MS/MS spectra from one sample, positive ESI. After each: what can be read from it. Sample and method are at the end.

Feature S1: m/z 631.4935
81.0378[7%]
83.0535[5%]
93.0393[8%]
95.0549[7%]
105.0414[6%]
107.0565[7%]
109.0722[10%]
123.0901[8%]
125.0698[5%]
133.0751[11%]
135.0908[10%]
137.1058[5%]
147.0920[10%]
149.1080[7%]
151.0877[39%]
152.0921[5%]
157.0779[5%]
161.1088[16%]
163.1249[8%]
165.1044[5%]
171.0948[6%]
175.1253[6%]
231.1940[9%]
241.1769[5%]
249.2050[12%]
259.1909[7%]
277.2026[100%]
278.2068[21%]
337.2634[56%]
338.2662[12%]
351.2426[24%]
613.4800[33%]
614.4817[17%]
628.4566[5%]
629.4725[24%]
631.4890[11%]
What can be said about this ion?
Neutral losses: H2O to 613.4800. Small ions: 147.0920 C9H11N2+. Formula: undetermined. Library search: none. Retention time: 443 s.

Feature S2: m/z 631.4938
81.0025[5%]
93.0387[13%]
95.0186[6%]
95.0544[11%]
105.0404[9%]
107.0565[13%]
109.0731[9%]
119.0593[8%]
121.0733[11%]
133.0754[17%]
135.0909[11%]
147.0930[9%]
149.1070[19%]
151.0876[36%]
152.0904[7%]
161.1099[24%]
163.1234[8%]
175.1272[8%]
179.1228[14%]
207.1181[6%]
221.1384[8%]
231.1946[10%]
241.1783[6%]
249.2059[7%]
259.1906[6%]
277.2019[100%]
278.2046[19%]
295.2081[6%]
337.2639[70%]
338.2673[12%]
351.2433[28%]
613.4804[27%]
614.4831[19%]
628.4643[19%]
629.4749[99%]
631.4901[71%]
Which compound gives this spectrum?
Neutral losses: H2O to 613.4804. Small ions: 163.1234 C10H15N2+, 149.1070 C9H13N2+, 135.0909 C8H11N2+, 133.0754 C8H9N2+. Formula: undetermined. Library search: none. Retention time: 444 s.

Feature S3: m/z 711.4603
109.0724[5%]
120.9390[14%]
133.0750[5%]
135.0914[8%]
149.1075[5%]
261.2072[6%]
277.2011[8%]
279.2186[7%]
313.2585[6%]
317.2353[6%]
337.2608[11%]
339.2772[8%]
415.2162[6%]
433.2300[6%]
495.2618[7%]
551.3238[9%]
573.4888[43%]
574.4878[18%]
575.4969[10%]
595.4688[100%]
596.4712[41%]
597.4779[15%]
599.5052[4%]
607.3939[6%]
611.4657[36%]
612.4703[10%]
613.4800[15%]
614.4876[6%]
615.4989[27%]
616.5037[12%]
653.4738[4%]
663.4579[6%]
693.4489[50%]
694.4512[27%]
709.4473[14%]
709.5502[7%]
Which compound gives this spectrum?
Neutral losses: H2O to 693.4489, H3PO4 to 613.4800. Small ions: 135.0914 C8H11N2+. Formula: undetermined. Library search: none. Retention time: 444 s.

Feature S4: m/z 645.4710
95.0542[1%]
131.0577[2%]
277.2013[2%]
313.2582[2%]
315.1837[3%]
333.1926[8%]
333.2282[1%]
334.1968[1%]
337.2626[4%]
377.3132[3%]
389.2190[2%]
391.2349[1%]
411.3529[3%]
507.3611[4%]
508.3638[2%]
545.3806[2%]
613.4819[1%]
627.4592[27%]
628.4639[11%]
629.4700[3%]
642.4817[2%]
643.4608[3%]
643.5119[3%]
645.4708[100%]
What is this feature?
Neutral losses: H2O to 627.4592. Formula: undetermined. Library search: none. Retention time: 447 s.

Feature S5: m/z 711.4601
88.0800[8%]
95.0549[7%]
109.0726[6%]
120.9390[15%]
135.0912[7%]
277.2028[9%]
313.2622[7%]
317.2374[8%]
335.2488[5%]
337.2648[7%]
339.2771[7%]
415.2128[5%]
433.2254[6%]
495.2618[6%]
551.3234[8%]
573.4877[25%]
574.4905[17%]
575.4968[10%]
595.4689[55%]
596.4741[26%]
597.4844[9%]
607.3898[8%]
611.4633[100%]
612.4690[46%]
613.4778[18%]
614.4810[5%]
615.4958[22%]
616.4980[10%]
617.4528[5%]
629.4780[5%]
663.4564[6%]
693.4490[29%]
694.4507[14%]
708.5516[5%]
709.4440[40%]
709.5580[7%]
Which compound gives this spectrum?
Neutral losses: H2O to 693.4490. Small ions: 135.0912 C8H11N2+. Formula: undetermined. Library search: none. Retention time: 448 s.

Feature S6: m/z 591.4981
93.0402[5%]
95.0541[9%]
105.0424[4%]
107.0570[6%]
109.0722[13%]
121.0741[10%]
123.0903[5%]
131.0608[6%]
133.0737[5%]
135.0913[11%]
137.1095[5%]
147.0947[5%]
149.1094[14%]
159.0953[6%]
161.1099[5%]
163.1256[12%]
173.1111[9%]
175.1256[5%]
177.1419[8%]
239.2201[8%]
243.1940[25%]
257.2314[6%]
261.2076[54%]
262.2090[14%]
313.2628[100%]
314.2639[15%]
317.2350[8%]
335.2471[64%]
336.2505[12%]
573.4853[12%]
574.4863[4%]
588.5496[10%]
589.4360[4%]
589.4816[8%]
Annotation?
Neutral losses: H2O to 573.4853. Small ions: 135.0913 C8H11N2+, 131.0608 C8H7N2+. Formula: undetermined. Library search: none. Retention time: 451 s.

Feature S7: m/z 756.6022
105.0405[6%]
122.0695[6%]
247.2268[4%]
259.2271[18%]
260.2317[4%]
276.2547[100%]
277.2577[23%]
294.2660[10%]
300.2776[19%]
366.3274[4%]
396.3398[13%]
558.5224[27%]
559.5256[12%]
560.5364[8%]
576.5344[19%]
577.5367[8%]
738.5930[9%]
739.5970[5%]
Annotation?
Probably HexCer 37:2;O3, C43H81NO9, as [M+H]+. A better scan would help confirm this. Estimated probability 0.75. Retention time: 452 s.
Peaks:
  576.5344 C37H70NO3+
  558.5224 C37H68NO2+
  396.3398 C28H44O+•
  276.2547 C15H34NO3+
  259.2271 C15H31O3+
  247.2268 C14H31O3+

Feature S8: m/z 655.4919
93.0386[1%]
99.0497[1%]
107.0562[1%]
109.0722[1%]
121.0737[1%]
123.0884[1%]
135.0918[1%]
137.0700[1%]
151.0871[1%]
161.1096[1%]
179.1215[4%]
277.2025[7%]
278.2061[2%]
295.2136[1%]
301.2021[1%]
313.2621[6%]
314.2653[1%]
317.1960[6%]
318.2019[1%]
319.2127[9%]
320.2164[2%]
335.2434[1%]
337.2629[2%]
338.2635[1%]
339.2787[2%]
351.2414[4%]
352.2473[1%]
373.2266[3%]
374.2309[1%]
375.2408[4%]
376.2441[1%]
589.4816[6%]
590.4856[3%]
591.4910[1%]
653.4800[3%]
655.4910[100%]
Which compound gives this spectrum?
Small ions: 151.0871 C8H11N2O+, 135.0918 C8H11N2+. Formula: undetermined. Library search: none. Retention time: 454 s.

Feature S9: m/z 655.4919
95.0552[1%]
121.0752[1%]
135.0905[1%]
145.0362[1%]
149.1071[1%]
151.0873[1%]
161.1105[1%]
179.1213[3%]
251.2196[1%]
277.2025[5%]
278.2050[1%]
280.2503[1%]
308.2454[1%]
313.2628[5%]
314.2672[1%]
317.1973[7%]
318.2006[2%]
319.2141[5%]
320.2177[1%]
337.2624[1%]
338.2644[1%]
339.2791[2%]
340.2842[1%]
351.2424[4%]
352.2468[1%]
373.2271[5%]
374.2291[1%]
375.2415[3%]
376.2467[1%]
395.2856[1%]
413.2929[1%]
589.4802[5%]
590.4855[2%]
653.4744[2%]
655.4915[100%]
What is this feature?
Small ions: 149.1071 C9H13N2+, 121.0752 C7H9N2+. Formula: undetermined. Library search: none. Retention time: 456 s.

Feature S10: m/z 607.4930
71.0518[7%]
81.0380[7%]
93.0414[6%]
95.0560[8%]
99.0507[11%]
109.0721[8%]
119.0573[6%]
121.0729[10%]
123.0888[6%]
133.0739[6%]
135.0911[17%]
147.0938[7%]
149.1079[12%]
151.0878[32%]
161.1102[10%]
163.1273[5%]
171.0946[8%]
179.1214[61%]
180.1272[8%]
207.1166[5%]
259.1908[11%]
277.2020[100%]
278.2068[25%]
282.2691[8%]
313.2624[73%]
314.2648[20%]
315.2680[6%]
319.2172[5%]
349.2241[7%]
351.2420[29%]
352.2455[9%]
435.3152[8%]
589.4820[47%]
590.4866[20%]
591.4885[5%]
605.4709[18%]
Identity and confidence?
Neutral losses: H2O to 589.4820. Small ions: 135.0911 C8H11N2+. Formula: undetermined. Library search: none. Retention time: 456 s.

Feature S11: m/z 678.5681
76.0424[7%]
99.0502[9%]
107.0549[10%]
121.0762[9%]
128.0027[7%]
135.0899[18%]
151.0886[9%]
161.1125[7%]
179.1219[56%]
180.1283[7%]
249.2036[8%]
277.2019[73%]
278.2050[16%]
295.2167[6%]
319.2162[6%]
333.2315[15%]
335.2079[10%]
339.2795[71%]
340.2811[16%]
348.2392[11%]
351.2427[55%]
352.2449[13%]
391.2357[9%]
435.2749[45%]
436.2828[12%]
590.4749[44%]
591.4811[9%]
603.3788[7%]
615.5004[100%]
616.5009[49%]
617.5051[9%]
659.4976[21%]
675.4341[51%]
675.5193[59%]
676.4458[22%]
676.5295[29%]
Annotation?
Small ions: 121.0762 C7H9N2+. Formula: undetermined. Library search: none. Retention time: 457 s.

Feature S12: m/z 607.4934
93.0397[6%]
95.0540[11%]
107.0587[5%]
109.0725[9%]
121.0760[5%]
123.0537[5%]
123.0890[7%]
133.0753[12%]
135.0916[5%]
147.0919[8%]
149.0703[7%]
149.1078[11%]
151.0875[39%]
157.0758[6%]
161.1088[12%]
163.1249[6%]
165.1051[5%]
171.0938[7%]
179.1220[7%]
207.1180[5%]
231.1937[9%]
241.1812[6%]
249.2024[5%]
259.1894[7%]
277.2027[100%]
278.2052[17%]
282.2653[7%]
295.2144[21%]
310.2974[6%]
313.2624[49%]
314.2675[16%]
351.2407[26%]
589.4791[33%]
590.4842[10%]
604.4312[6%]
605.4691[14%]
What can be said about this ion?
Small ions: 157.0758 C10H9N2+, 147.0919 C9H11N2+, 135.0916 C8H11N2+, 133.0753 C8H9N2+. Formula: undetermined. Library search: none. Retention time: 459 s.

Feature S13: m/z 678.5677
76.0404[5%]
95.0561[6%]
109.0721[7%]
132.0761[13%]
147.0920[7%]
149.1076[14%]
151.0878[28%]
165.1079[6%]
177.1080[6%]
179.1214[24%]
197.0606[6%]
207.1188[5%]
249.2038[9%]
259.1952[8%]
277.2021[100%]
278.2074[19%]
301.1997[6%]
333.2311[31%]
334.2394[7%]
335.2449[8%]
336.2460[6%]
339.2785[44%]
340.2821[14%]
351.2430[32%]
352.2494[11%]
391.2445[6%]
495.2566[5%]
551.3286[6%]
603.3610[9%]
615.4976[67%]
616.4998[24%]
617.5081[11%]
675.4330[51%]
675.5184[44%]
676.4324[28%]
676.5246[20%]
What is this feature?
Small ions: 149.1076 C9H13N2+, 147.0920 C9H11N2+. Formula: undetermined. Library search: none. Retention time: 460 s.

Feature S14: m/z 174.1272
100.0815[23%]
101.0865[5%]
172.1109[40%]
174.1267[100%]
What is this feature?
Tentative composition C12H16N+. A better scan would help confirm this. Retention time: 467 s.

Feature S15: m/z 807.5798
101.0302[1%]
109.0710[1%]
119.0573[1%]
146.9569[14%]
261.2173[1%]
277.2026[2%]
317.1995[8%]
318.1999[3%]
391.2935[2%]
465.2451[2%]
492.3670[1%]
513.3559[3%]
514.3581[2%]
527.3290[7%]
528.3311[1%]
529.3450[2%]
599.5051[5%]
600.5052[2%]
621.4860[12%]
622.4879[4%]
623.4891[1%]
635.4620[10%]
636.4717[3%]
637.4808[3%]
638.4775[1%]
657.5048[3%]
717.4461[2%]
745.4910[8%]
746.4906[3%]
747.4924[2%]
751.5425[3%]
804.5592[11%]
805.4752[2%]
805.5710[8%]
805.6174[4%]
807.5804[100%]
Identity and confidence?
Formula: undetermined. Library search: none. Retention time: 471 s.

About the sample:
Organism: Clitocybe sclerotoidea
Instrument: impact HD
This injection: extract: methanol; setting: wild collected, mushroom festival, rural; material: mushroom fruiting body tissue
Title: Mount Pisgah Mushrooms 2019 Samples
Keywords: Mushrooms, Mount Pisgah
